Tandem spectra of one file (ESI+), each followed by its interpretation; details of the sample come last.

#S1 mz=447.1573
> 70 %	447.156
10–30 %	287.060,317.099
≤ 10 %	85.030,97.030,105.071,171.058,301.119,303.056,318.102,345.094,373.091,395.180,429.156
Likely formula C20H28N2O6S ([M+Na]+, ion C20H28N2NaO6S+). A better scan would help confirm this. Confidence 0.71. RT = 3.0 min.
Peak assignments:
447.156 C20H28N2NaO6S+ (precursor)
317.099 C15H18NaO6+ loss of C5H10N2S
287.060 C13H14NNaO3S+•
171.058 C7H11N2OS+

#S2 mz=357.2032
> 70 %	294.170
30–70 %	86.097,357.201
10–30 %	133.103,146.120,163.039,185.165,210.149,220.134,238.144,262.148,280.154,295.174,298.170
Ion formula probably C17H29N2O6+. Confidence 0.63. RT = 3.0 min.
Peak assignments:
357.201 C17H29N2O6+ (precursor)
294.170 C16H24NO4+ loss of CH5NO2
280.154 C15H22NO4+ loss of C2H7NO2
238.144 C13H20NO3+ loss of C4H9NO3
220.134 C13H18NO2+ loss of C4H11NO4
210.149 C12H20NO2+ loss of C5H9NO4
185.165 C10H21N2O+ loss of C7H8O5
163.039 C9H7O3+ loss of C8H22N2O3
86.097 C5H12N+

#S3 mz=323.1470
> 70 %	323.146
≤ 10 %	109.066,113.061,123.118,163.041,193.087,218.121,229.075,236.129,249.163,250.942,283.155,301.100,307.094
[M+Na]+ of C16H20N4O2; best candidate, uncertain: Azapropazone, CCCC1C(=O)N2C(N(C)C)=Nc3ccc(C)cc3N2C1=O. Confidence 0.58. RT = 3.0 min.
Candidates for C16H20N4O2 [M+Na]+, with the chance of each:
Azapropazone, CCCC1C(=O)N2C(N(C)C)=Nc3ccc(C)cc3N2C1=O 0.58
other 0.42
Peak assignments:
323.146 C16H20N4NaO2+ (precursor)
283.155 C16H19N4O+ loss of HNaO
236.129 C14H17N2Na+•
193.087 C12H12NNa+•
113.061 C6H9O2+
109.066 C7H9O+

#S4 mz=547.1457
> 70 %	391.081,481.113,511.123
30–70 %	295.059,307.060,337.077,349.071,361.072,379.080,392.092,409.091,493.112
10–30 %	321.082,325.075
Ion formula C26H27O13+; adduct and structure open. Class: Flavonoids. Confidence 1.00. RT = 3.0 min.
Peak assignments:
511.123 C26H23O11+ loss of 2 H2O
493.112 C26H21O10+ loss of 3 H2O
481.113 C25H21O10+ loss of CH6O3
409.091 C22H17O8+ loss of C4H10O5
379.080 C21H15O7+ loss of C5H12O6
349.071 C20H13O6+ loss of C6H14O7
337.077 C12H17O11+
321.082 C12H17O10+
307.060 C18H11O5+
295.059 C17H11O5+

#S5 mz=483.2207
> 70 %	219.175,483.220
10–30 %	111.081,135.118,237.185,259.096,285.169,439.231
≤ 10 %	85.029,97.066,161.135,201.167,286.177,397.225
Likely formula C22H36O10 ([M+Na]+, ion C22H36NaO10+). A better scan would help confirm this. Confidence 0.78. RT = 3.0 min.
Peak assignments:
483.220 C22H36NaO10+ (precursor)
439.231 C21H36NaO8+ loss of CO2
259.096 C15H15O4+
237.185 C15H25O2+
219.175 C15H23O+
111.081 C7H11O+
97.066 C6H9O+
85.029 C4H5O2+

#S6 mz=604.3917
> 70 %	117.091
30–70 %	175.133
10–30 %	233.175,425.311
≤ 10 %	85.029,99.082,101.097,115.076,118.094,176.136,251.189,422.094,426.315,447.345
Likely formula C27H54O13 ([M+NH4]+, ion C27H58NO13+). Confidence 0.82. RT = 3.1 min.
Candidates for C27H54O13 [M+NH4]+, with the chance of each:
CC(O)COC(C)COC(C)COC(C)COC(C)COC(C)COC(C)COC1OC(CO)C(O)C(O)C1O (in silico) 0.14
CC(CO)OCC(C)OCC(C)OCC(C)OCC(C)OCC(C)OCC(C)OC1OC(CO)C(O)C(O)C1O (in silico) 0.04
other 0.82
Peak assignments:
425.311 C21H45O8+ loss of C6H13NO5
233.175 C12H25O4+
175.133 C9H19O3+
117.091 C6H13O2+
115.076 C6H11O2+
85.029 C4H5O2+

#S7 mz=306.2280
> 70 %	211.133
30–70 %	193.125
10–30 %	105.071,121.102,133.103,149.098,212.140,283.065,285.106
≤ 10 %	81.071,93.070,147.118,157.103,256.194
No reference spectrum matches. No confident formula. Fragments with one fitting formula: 105.071 C8H9+, 93.070 C7H9+, 81.071 C6H9+. RT = 3.1 min

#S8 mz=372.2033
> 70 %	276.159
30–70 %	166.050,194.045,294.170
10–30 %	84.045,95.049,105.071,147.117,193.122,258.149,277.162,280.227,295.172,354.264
Ion formula probably C18H30NO7+. Confidence 0.73. RT = 3.1 min.
Peak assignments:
294.170 C16H24NO4+ loss of C2H6O3
276.159 C16H22NO3+ loss of C2H8O4
258.149 C16H20NO2+ loss of C2H10O5
194.045 C9H8NO4+ loss of C9H22O3
193.122 C12H17O2+ loss of C6H13NO5
166.050 C8H8NO3+
147.117 C11H15+
95.049 C6H7O+
84.045 C4H6NO+

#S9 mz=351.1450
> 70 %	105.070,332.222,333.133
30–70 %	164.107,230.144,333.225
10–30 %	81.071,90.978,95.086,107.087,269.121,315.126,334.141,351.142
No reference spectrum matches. No confident formula. Fragments with one fitting formula: 164.107 C10H14NO+, 105.070 C8H9+, 95.086 C7H11+, 81.071 C6H9+. RT = 3.1 min

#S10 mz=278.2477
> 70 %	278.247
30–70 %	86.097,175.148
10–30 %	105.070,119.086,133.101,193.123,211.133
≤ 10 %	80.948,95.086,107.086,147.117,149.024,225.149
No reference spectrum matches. No confident formula. Fragments with one fitting formula: 147.117 C11H15+, 119.086 C9H11+, 107.086 C8H11+, 105.070 C8H9+, 95.086 C7H11+, 86.097 C5H12N+. Often a marker: 86.097 (leucine or isoleucine immonium); isomers are possible. RT = 3.1 min

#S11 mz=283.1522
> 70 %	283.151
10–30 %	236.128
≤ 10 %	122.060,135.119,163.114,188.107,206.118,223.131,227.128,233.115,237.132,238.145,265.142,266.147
Ion formula probably C13H24NaO5+. A better scan would help confirm this. RT = 3.1 min

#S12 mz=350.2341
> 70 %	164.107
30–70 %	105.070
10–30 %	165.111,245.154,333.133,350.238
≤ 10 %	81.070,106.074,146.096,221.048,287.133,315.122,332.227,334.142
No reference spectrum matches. Tentative formulas, best first: C20H32NO4+ (score 0.58, explains 43%). Assuming C20H32NO4+: peaks explained: 245.154 C16H21O2+, 164.107 C10H14NO+, 146.096 C10H12N+, 105.070 C8H9+, 81.070 C6H9+. RT = 3.1 min

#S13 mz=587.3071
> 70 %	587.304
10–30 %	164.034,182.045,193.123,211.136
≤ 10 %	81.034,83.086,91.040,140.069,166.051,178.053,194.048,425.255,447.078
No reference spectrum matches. No confident formula. Fragments with one fitting formula: 83.086 C6H11+, 81.034 C5H5O+. RT = 3.1 min

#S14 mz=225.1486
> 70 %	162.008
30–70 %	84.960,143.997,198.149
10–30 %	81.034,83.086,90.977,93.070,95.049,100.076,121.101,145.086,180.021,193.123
Ion formula probably C13H21O3+. Much of the strong signal is not assigned to this ion. RT = 3.1 min

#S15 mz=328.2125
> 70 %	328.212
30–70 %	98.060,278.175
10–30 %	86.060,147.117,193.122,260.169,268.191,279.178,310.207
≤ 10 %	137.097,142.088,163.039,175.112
Ion formula probably C17H30NO5+. A better scan would help confirm this. Confidence 0.81. RT = 3.2 min.
Peak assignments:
328.212 C17H30NO5+ (precursor)
278.175 C16H24NO3+ loss of CH6O2
268.191 C15H26NO3+ loss of C2H4O2
193.122 C12H17O2+ loss of C5H13NO3
175.112 C12H15O+ loss of C5H15NO4
163.039 C9H7O3+ loss of C8H23NO2
147.117 C11H15+ loss of C6H15NO5
137.097 C9H13O+ loss of C8H17NO4
98.060 C5H8NO+
86.060 C4H8NO+

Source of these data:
Species: Zea mays
Mass spectrometer: Q-Exactive
Preparation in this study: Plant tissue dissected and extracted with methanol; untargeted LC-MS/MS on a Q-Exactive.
Extract: methanol
Material: corn plant tissue
Treatment: untreated control
Title: Corn-Bacillus Interaction V
Keywords: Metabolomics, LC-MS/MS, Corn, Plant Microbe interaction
